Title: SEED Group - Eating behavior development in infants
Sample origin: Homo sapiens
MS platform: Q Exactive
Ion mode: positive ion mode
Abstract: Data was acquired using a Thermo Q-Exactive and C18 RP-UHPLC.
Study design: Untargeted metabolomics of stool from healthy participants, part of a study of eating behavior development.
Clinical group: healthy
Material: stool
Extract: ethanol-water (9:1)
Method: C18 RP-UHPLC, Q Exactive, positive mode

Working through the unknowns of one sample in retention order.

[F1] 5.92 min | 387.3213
{"data": {"70.0654": [29, "C4H8N+"],"81.0700": 3,"89.0598": 10,"95.0855": 3,"97.0760": 3,"109.1012": 3,"115.0866": [100, "C5H11N2O+"],"116.0707": [8, "C5H10NO2+"],"133.0859": 7,"133.0975": 2,"141.0660": 3,"351.3005": [7, "C21H39N2O2+ loss of 2 H2O"],"369.3123": [8, "C21H41N2O3+ loss of H2O"],"387.3241": [4, "C21H43N2O4+ (precursor)"]}}
What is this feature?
Tentatively 3-hydroxyhexadecanoyl ornithine, CCCCCCCCCCCCCC(O)CC(=O)NC(CCCN)C(=O)O or a related isomer (C21H42N2O4, [M+H]+). Class: Carboxylic acids and derivatives.
Structure candidates for C21H42N2O4 [M+H]+, most likely first: 3-hydroxyhexadecanoyl ornithine, CCCCCCCCCCCCCC(O)CC(=O)NC(CCCN)C(=O)O 0.54; none of these 0.46

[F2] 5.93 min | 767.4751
{"data": {"67.0545": [4, "C5H7+"],"71.0859": [4, "C5H11+"],"79.0544": [4, "C6H7+"],"81.0699": [4, "C6H9+"],"87.0441": [9, "C4H7O2+"],"89.0597": [20, "C4H9O2+"],"91.0542": [4, "C7H7+"],"93.0696": [6, "C7H9+"],"95.0854": [4, "C7H11+"],"105.0698": [4, "C8H9+"],"131.0858": [4, "C10H11+"],"133.0860": 9,"199.1690": [5, "C12H23O2+"],"767.4768": [100, "C36H72NaO15+ (precursor)"]}}
Identity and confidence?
C36H72NaO15+; most likely C36H72O15 as [M+Na]+. No structure assigned. This scan alone may not settle the call.
Structure candidates for C36H72O15 [M+Na]+, most likely first: CCCCCCCCCC(=O)OCCOCCOCCOCCOCCOCCOCCOCCOCCOCCOCCOCCOCCO 0.38; none of these 0.62

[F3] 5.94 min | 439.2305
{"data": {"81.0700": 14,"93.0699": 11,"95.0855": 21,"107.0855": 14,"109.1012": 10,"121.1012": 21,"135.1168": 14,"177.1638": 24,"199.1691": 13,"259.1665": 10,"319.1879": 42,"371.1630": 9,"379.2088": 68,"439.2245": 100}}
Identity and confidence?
Neutral losses: C2H4O2 to 379.2088, C6H12O6 to 259.1665. By mass alone: 135.1168 C10H15+, 109.1012 C8H13+, 107.0855 C8H11+, 95.0855 C7H11+, 93.0699 C7H9+, 81.0700 C6H9+. Candidate ion formulas, none certain: C21H36NaO8+, score 0.22.

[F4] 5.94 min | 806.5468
{"data": {"71.0858": 2,"81.0701": 2,"87.0442": [5, "C4H7O2+"],"89.0597": [24, "C4H9O2+ (*CCOCCO)"],"95.0855": 3,"133.0859": 13,"177.1122": 3,"199.1692": [100, "C12H23O2+ (*CCOC(=O)CCCCCCCCC)"],"200.1727": 5,"309.2206": [4, "C22H29O+"]}}
Annotation?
Likely CCCCCCCCCC(=O)OCCOCCOCCOCCOCCOCCOCCOCCOCCOCCOCCOCCOCCOCCO (C38H76O16, [M+NH4]+). Class: Fatty Acyls.
Structure candidates for C38H76O16 [M+NH4]+, most likely first: CCCCCCCCCC(=O)OCCOCCOCCOCCOCCOCCOCCOCCOCCOCCOCCOCCOCCOCCO 0.73; none of these 0.27

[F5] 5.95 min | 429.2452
{"data": {"81.0700": [6, "C6H9+"],"93.0698": [4, "C7H9+"],"95.0855": [8, "C7H11+"],"109.1012": [4, "C8H13+"],"119.0856": [4, "C9H11+"],"121.1011": 5,"133.1011": 5,"135.0803": [5, "C9H11O+"],"231.0837": [5, "C8H16NaO6+"],"233.1899": [5, "C16H25O+"],"275.1096": [22, "C10H20NaO7+"],"371.2395": [4, "C18H36NaO6+ loss of C2H2O2"],"412.3213": 7,"429.2458": [100, "C20H38NaO8+ (precursor)"]}}
Which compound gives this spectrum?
[M+Na]+ of C20H38O8; best candidate, uncertain: CCCCCCCCCC(=O)OCCOCCOCCOCCOCC(=O)O.
Structure candidates for C20H38O8 [M+Na]+, most likely first: CCCCCCCCCC(=O)OCCOCCOCCOCCOCC(=O)O 0.54; none of these 0.46

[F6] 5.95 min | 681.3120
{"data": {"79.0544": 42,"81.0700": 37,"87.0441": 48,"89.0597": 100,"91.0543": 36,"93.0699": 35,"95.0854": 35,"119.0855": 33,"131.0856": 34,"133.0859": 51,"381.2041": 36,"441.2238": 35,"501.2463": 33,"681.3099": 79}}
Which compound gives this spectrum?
Candidate ion formulas, none certain: C34H49O14+, score 0.70. The first would be C34H48O14 as [M+H]+. Assuming C34H49O14+: peaks explained: 501.2463 C28H37O8+, 381.2041 C24H29O4+, 131.0856 C10H11+, 119.0855 C9H11+, 95.0854 C7H11+, 93.0699 C7H9+, 91.0543 C7H7+, 89.0597 C4H9O2+, 87.0441 C4H7O2+, 81.0700 C6H9+, 79.0544 C6H7+.

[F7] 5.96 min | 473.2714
{"data": {"81.0701": [3, "C6H9+"],"95.0855": [4, "C7H11+"],"109.1012": [4, "C8H13+"],"119.0856": [3, "C9H11+"],"121.1011": 3,"133.1012": 3,"199.1690": [4, "C12H23O2+"],"319.1361": [21, "C12H24NaO8+"],"403.2003": 10,"404.2023": 7,"415.2662": [6, "C20H40NaO7+ loss of C2H2O2"],"426.2168": 3,"433.1337": 4,"473.2719": [100, "C22H42NaO9+ (precursor)"]}}
Annotation?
[M+Na]+ of C22H42O9; best candidate, uncertain: CCCCCCCCCC(=O)OCCOCCOCCOCCOCCOCC(=O)O. This scan alone may not settle the call.
Structure candidates for C22H42O9 [M+Na]+, most likely first: CCCCCCCCCC(=O)OCCOCCOCCOCCOCCOCC(=O)O 0.70; none of these 0.30

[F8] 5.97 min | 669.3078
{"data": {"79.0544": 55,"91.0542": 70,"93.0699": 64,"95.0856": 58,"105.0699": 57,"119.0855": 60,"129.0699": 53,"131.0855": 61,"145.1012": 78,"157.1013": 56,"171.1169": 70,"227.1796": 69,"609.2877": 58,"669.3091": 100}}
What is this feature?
Neutral losses: C2H4O2 to 609.2877. By mass alone: 171.1169 C13H15+, 157.1013 C12H13+, 145.1012 C11H13+, 131.0855 C10H11+, 129.0699 C10H9+, 119.0855 C9H11+, 105.0699 C8H9+, 95.0856 C7H11+, 93.0699 C7H9+, 91.0542 C7H7+, 79.0544 C6H7+. Often a marker: 91.0542 (benzyl or tropylium); isomers are possible. Candidate ion formulas, none certain: C28H49N2O16+, score 0.33.

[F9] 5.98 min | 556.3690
{"data": {"57.0703": [11, "C4H9+"],"71.0858": [8, "C5H11+"],"73.0651": 3,"85.1013": [6, "C6H13+"],"87.0440": 4,"89.0597": [31, "C4H9O2+"],"103.0389": [23, "C4H7O3+"],"131.0702": [20, "C6H11O3+"],"133.0859": 15,"171.1380": [100, "C10H19O2+"],"172.1414": 5,"177.1124": 4,"199.1692": [63, "C12H23O2+"],"200.1727": 4}}
Annotation?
[M+NH4]+ of C26H50O11; best candidate, uncertain: CCCCCCCCCC(=O)OCCOCCOCCOCCOCCOCCOCCOCC(=O)O. Class: Carboxylic acids and derivatives.
Structure candidates for C26H50O11 [M+NH4]+, most likely first: CCCCCCCCCC(=O)OCCOCCOCCOCCOCCOCCOCCOCC(=O)O 0.60; none of these 0.40

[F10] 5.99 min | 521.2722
{"data": {"81.0700": [25, "C6H9+"],"93.0699": [18, "C7H9+"],"95.0855": [26, "C7H11+"],"107.0856": [18, "C8H11+"],"119.0855": [20, "C9H11+"],"121.1012": 24,"133.1011": 24,"147.1168": [23, "C11H15+"],"161.1326": [19, "C12H17+"],"203.1796": [40, "C15H23+"],"341.2088": [28, "C20H30NaO3+"],"401.2298": [42, "C22H34NaO5+"],"461.2509": [55, "C24H38NaO7+ loss of C2H4O2"],"521.2726": [100, "C26H42NaO9+ (precursor)"]}}
What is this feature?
Best ion formula, uncertain: C26H42NaO9+.

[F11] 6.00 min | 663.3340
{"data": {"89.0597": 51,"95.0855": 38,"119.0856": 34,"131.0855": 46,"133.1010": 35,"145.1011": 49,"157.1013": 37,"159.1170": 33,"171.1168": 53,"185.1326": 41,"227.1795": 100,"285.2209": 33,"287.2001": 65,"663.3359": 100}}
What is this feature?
By mass alone: 171.1168 C13H15+, 159.1170 C12H15+, 157.1013 C12H13+, 145.1011 C11H13+, 131.0855 C10H11+, 119.0856 C9H11+, 95.0855 C7H11+, 89.0597 C4H9O2+. Often a marker: 89.0597 (polyethylene glycol unit); isomers are possible. Candidate ion formulas, none certain: C30H51N2O14+, score 0.27; C35H51O12+, score 0.11.

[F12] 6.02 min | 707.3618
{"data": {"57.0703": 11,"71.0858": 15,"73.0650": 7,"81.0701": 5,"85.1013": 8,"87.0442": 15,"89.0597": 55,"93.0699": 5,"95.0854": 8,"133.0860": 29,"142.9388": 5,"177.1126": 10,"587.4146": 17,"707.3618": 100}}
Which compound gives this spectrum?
By mass alone: 95.0854 C7H11+, 93.0699 C7H9+, 89.0597 C4H9O2+, 87.0442 C4H7O2+, 85.1013 C6H13+, 81.0701 C6H9+, 73.0650 C4H9O+, 71.0858 C5H11+, 57.0703 C4H9+. Often a marker: 89.0597 (polyethylene glycol unit); isomers are possible.

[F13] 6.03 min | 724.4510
{"data": {"57.0704": [25, "C4H9+"],"71.0858": [27, "C5H11+"],"73.0650": [8, "C4H9O+"],"85.1013": [17, "C6H13+"],"87.0441": [12, "C4H7O2+"],"89.0597": [100, "C4H9O2+"],"117.0911": [8, "C6H13O2+"],"133.0859": 49,"177.1122": [15, "C8H17O4+"],"257.2475": [5, "C16H33O2+"],"271.2054": [10, "C19H27O+"],"337.2364": [4, "C20H33O4+"],"385.1782": 21,"447.3462": 4}}
Annotation?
Tentatively CCCCCCCCCCCCOCCOCCOCCOCCOCCOCCOCCOCCOCCOCCOS(=O)(=O)O or a related isomer (C32H66O14S, [M+NH4]+). Class: Organic sulfuric acids and derivatives.
Structure candidates for C32H66O14S [M+NH4]+, most likely first: CCCCCCCCCCCCOCCOCCOCCOCCOCCOCCOCCOCCOCCOCCOS(=O)(=O)O 0.59; none of these 0.41

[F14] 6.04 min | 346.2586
{"data": {"67.0546": [12, "C5H7+"],"81.0700": [22, "C6H9+"],"83.0856": [11, "C6H11+"],"93.0699": [10, "C7H9+"],"95.0855": [46, "C7H11+"],"107.0855": [12, "C8H11+"],"109.1012": [53, "C8H13+"],"113.0961": [13, "C7H13O+"],"121.1012": 19,"135.1168": [42, "C10H15+"],"149.1325": [16, "C11H17+"],"191.1794": 100,"209.1900": [29, "C14H25O+"],"269.2108": [22, "C16H29O3+ loss of C2H7NO2"]}}
What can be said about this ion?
C18H36NO5+; most likely C18H32O5 as [M+NH4]+. No structure assigned.

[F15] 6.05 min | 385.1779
{"data": {"67.0546": [2, "C5H7+"],"81.0700": [3, "C6H9+"],"93.0702": [2, "C7H9+"],"95.0856": [4, "C7H11+"],"97.0650": [2, "C6H9O+"],"102.0914": 2,"107.0855": [2, "C8H11+"],"109.0648": [3, "C7H9O+"],"109.1014": [3, "C8H13+"],"119.0853": [2, "C9H11+"],"121.1008": 2,"135.1171": [2, "C10H15+"],"149.1324": [2, "C11H17+"],"385.1785": [100, "C21H30KO4+ (precursor)"]}}
What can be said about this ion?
Best ion formula, uncertain: C21H30KO4+.

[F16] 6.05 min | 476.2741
{"data": {"57.0704": [18, "C4H9+"],"71.0858": [16, "C5H11+"],"81.0700": [9, "C6H9+"],"83.0856": [7, "C6H11+"],"85.1013": [11, "C6H13+"],"89.0598": [9, "C4H9O2+"],"95.0856": [13, "C7H11+"],"109.1012": [8, "C8H13+"],"120.9661": 100,"164.0084": [77, "C2H8NNaO4P+"],"313.2731": [88, "C19H37O3+"],"314.2768": 8,"433.2328": [50, "C19H39NaO7P+ loss of C2H5N"],"476.2748": [14, "C21H44NNaO7P+ (precursor)"]}}
Best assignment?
Composition C21H44NNaO7P+; not identified further. Class: Glycerophospholipids.

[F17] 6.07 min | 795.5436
{"data": {"57.0704": [11, "C4H9+"],"71.0856": [12, "C5H11+"],"81.0700": [12, "C6H9+"],"85.1014": [9, "C6H13+"],"87.0441": [16, "C4H7O2+"],"89.0597": [70, "C4H9O2+ (*COC(C)CO)"],"93.0698": [12, "C7H9+"],"95.0855": [13, "C7H11+"],"107.0853": [10, "C8H11+"],"121.1011": 13,"133.0859": 36,"177.1125": [8, "C8H17O4+"],"177.1635": [11, "C13H21+"],"795.5435": [100, "C39H80NaO14+ (precursor)"]}}
Which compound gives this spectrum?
Likely CC(O)COC(C)COC(C)COC(C)COC(C)COC(C)COC(C)COC(C)COC(C)COC(C)COC(C)COC(C)COC(C)CO (C39H80O14, [M+Na]+). Class: Organooxygen compounds. This ion alone may not settle the call.

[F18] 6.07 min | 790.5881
{"data": {"57.0340": [7, "C3H5O+"],"59.0496": [100, "C3H7O+"],"99.0804": 2,"115.0753": [5, "C6H11O2+"],"117.0910": [34, "C6H13O2+"],"175.1329": [12, "C9H19O3+"],"233.1748": 3,"447.3467": 2,"693.4757": 5}}
Identity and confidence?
Likely CC(O)COC(C)COC(C)COC(C)COC(C)COC(C)COC(C)COC(C)COC(C)COC(C)COC(C)COC(C)COC(C)CO (C39H80O14, [M+NH4]+). Class: Organooxygen compounds.
Structure candidates for C39H80O14 [M+NH4]+, most likely first: CC(O)COC(C)COC(C)COC(C)COC(C)COC(C)COC(C)COC(C)COC(C)COC(C)COC(C)COC(C)COC(C)CO 0.77; none of these 0.23

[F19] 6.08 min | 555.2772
{"data": {"57.0703": [20, "C4H9+"],"69.0338": [89, "C4H5O+"],"89.0597": [47, "C4H9O2+"],"93.0699": [29, "C7H9+"],"95.0855": [20, "C7H11+"],"117.0698": [28, "C9H9+"],"131.0855": [26, "C10H11+"],"133.0858": 27,"133.1011": 42,"159.1169": [46, "C12H15+"],"177.1272": [53, "C12H17O+"],"435.2353": 21,"495.2560": [52, "C24H40NaO9+ loss of C2H4O2"],"555.2771": [100, "C26H44NaO11+ (precursor)"]}}
Which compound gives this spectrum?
Best ion formula, uncertain: C26H44NaO11+. This ion alone may not settle the call.

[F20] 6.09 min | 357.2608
{"data": {"67.0546": [5, "C5H7+"],"69.0338": [9, "C4H5O+"],"69.0702": [3, "C5H9+"],"79.0544": [7, "C6H7+"],"81.0700": [12, "C6H9+"],"93.0699": [10, "C7H9+"],"95.0855": [19, "C7H11+"],"107.0855": [14, "C8H11+"],"109.1012": [6, "C8H13+"],"121.1012": 16,"135.1168": [10, "C10H15+"],"149.1326": [3, "C11H17+"],"177.1638": [15, "C13H21+"],"357.2614": [100, "C18H38NaO5+ (precursor)"]}}
Identity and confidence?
Tentatively 2-[2-[2-(2-decoxyethoxy)ethoxy]ethoxy]ethanol, CCCCCCCCCCOCCOCCOCCOCCO or a related isomer (C18H38O5, [M+Na]+). Class: Organooxygen compounds. This ion alone may not settle the call.

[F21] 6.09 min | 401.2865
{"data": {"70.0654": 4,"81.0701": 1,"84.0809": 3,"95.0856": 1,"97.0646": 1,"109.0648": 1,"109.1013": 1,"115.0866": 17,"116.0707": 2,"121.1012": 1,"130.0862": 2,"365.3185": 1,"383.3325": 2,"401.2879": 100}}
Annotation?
Candidate ion formulas, none certain: C18H37N6O4+, score 0.56. The first would be C18H36N6O4 as [M+H]+. Assuming C18H37N6O4+: fragments: 130.0862 C6H12NO2+, 116.0707 C5H10NO2+, 115.0866 C5H11N2O+, 109.1013 C8H13+, 109.0648 C7H9O+, 97.0646 C6H9O+, 95.0856 C7H11+, 84.0809 C5H10N+, 81.0701 C6H9+, 70.0654 C4H8N+.

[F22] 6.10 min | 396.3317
{"data": {"57.0703": [14, "C4H9+"],"71.0858": [16, "C5H11+"],"85.1012": [17, "C6H13+"],"89.0597": [100, "C4H9O2+"],"107.0701": 2,"133.0859": 69,"151.0965": [6, "C6H15O4+"],"171.1377": 3,"177.1121": [11, "C8H17O4+"],"195.1227": [5, "C8H19O5+"],"239.1489": [57, "C10H23O6+"],"240.1530": 3,"379.3056": [9, "C20H43O6+ loss of NH3"],"396.3301": [4, "C20H46NO6+ (precursor)"]}}
What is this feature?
Tentatively 2-[2-[2-[2-(2-decoxyethoxy)ethoxy]ethoxy]ethoxy]ethanol, CCCCCCCCCCOCCOCCOCCOCCOCCO or a related isomer (C20H42O6, [M+NH4]+). Class: Organooxygen compounds.
Structure candidates for C20H42O6 [M+NH4]+, most likely first: 2-[2-[2-[2-(2-decoxyethoxy)ethoxy]ethoxy]ethoxy]ethanol, CCCCCCCCCCOCCOCCOCCOCCOCCO 0.52; CCCCC(C)CCCCOCCOCCOCCOCCOCCO 0.06; CCCCCCC(C)CCOCCOCCOCCOCCOCCO 0.05; CC(C)CCCCCCCOCCOCCOCCOCCOCCO 0.04; CCCCCC(C)CCCOCCOCCOCCOCCOCCO 0.04; none of these 0.29

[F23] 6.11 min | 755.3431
{"data": {"67.0546": [66, "C5H7+"],"79.0544": [82, "C6H7+"],"81.0700": [60, "C6H9+"],"91.0542": [100, "C7H7+"],"93.0699": [88, "C7H9+"],"95.0855": [81, "C7H11+"],"105.0699": [74, "C8H9+"],"117.0699": [70, "C9H9+"],"119.0855": [80, "C9H11+"],"129.0698": [73, "C10H9+"],"131.0855": [65, "C10H11+"],"145.1012": [79, "C11H13+"],"171.1167": [57, "C13H15+"],"253.1949": [78, "C19H25+"]}}
Identity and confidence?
Best ion formula, uncertain: C35H56NaO16+. This spectrum alone may not be enough to confirm it.

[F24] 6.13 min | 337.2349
{"data": {"57.0703": [4, "C4H9+"],"81.0700": [5, "C6H9+"],"89.0597": 14,"90.0629": 4,"93.0699": [4, "C7H9+"],"95.0855": [6, "C7H11+"],"119.0856": [3, "C9H11+"],"121.1012": 6,"133.0860": 5,"133.1010": 4,"171.1380": [20, "C10H19O2+"],"172.1413": 4,"303.2308": 4,"337.2346": [100, "C18H34NaO4+ (precursor)"]}}
What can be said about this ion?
Best ion formula, uncertain: C18H34NaO4+. This scan alone may not settle the call.
Structure candidates for C18H34O4 [M+Na]+, most likely first: 2-octanoyloxyethyl octanoate, CCCCCCCC(=O)OCCOC(=O)CCCCCCC 0.20; 2-(2-ethylhexanoyloxy)ethyl 2-ethylhexanoate, CCCCC(CC)C(=O)OCCOC(=O)C(CC)CCCC 0.06; none of these 0.74

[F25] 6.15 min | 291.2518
{"data": {"57.0704": [18, "C4H9+"],"71.0858": [19, "C5H11+"],"85.1013": [19, "C6H13+"],"89.0597": 100,"90.0630": 2,"107.0703": [5, "C4H11O3+"],"133.0859": 12,"151.0965": [40, "C6H15O4+"]}}
Best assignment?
[M+H]+ of C16H34O4; probably 2-[2-(2-decoxyethoxy)ethoxy]ethanol, CCCCCCCCCCOCCOCCOCCO or a near isomer. Class: Organooxygen compounds.
Structure candidates for C16H34O4 [M+H]+, most likely first: 2-[2-(2-decoxyethoxy)ethoxy]ethanol, CCCCCCCCCCOCCOCCOCCO 0.72; 2-[2-[2-(8-methylnonoxy)ethoxy]ethoxy]ethanol, CC(C)CCCCCCCOCCOCCOCCO 0.03; none of these 0.25

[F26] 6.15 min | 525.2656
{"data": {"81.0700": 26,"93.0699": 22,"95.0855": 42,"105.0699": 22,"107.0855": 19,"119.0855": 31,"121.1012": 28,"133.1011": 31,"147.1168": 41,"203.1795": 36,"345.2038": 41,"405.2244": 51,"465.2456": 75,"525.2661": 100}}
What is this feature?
Neutral losses: C2H4O2 to 465.2456, C6H12O6 to 345.2038. By mass alone: 147.1168 C11H15+, 119.0855 C9H11+, 107.0855 C8H11+, 105.0699 C8H9+, 95.0855 C7H11+, 93.0699 C7H9+, 81.0700 C6H9+. Candidate ion formulas, none certain: C22H41N2O12+, score 0.47.

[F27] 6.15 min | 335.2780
{"data": {"57.0704": [17, "C4H9+"],"71.0858": [18, "C5H11+"],"85.1013": [17, "C6H13+"],"89.0597": 100,"107.0703": [8, "C4H11O3+"],"133.0860": 41,"151.0965": [7, "C6H15O4+"],"177.1122": 6,"195.1227": [35, "C8H19O5+"]}}
What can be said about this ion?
Tentatively 2-[2-[2-(2-decoxyethoxy)ethoxy]ethoxy]ethanol, CCCCCCCCCCOCCOCCOCCOCCO or a related isomer (C18H38O5, [M+H]+). Class: Organooxygen compounds.
Structure candidates for C18H38O5 [M+H]+, most likely first: 2-[2-[2-(2-decoxyethoxy)ethoxy]ethoxy]ethanol, CCCCCCCCCCOCCOCCOCCOCCO 0.70; none of these 0.30

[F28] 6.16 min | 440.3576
{"data": {"57.0703": [12, "C4H9+"],"71.0858": [14, "C5H11+"],"85.1013": [15, "C6H13+"],"87.0441": 2,"89.0597": [100, "C4H9O2+"],"133.0859": 54,"177.1122": [16, "C8H17O4+"],"195.1227": 3,"239.1489": 3,"283.1747": [28, "C12H27O7+"],"423.3318": [5, "C22H47O7+ loss of NH3"]}}
Annotation?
Tentatively CCCCCCCCCCOCCOCCOCCOCCOCCOCCO or a related isomer (C22H46O7, [M+NH4]+). Class: Organooxygen compounds.
Structure candidates for C22H46O7 [M+NH4]+, most likely first: CCCCCCCCCCOCCOCCOCCOCCOCCOCCO 0.63; CC(C)CCCCCCCOCCOCCOCCOCCOCCOCCO 0.06; none of these 0.31

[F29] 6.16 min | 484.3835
{"data": {"57.0704": [12, "C4H9+"],"71.0858": [15, "C5H11+"],"85.1013": [16, "C6H13+"],"87.0441": 3,"89.0597": [100, "C4H9O2+"],"99.1168": 2,"133.0859": 60,"141.1638": 2,"177.1122": [14, "C8H17O4+"],"221.1384": 2,"239.1489": 3,"283.1748": 2,"327.2011": [14, "C14H31O8+"],"467.3578": 3}}
Which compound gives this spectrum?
Tentatively CCCCCCCCCCOCCOCCOCCOCCOCCOCCOCCO or a related isomer (C24H50O8, [M+NH4]+). Class: Organooxygen compounds.
Structure candidates for C24H50O8 [M+NH4]+, most likely first: CCCCCCCCCCOCCOCCOCCOCCOCCOCCOCCO 0.68; none of these 0.32
